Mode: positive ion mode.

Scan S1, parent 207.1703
**top** 132.1019 [C6H14NO2+ loss of C3H9NO]
**mid** 76.0759 [C3H10NO+], 132.0769, 184.0125
**low** 60.0448, 120.0654, 133.1053, 166.0019, 185.0135, 189.0180
Result: Best ion formula, uncertain: C9H23N2O3+. This ion alone may not settle the call. Confidence 0.66. It comes off at 17 s.

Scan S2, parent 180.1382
**top** 121.0647 [C8H9O+ loss of C3H9N]
**high** 180.1380 [precursor]
**mid** 60.0812 [C3H10N+]
**low** 72.0810 [C4H10N+], 73.0286, 84.0444 [C4H6NO+ loss of C7H12], 84.0808 [C5H10N+ loss of C6H8O], 85.0285, 86.0965, 97.0283, 100.0243, 116.9924, 122.0680, 130.0862, 133.0345, 153.0163
Result: Best ion formula, uncertain: C11H18NO+. This ion alone may not settle the call. Confidence 0.63. It comes off at 17 s.

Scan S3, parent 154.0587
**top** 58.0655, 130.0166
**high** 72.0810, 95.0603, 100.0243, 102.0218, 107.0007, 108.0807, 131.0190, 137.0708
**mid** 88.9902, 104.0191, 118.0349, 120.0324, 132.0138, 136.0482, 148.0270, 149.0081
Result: Mass differences fit H2O to 136.0482. Fragments with one fitting formula: 58.0655 C3H8N+. It comes off at 18 s.

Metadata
Source given for the study: environmental samples
Instrument: Q Exactive
Preparation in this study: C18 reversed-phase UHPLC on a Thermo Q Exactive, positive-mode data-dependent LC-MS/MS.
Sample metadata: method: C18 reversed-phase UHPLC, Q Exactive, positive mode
Data set: EMP 500 Metabolomics
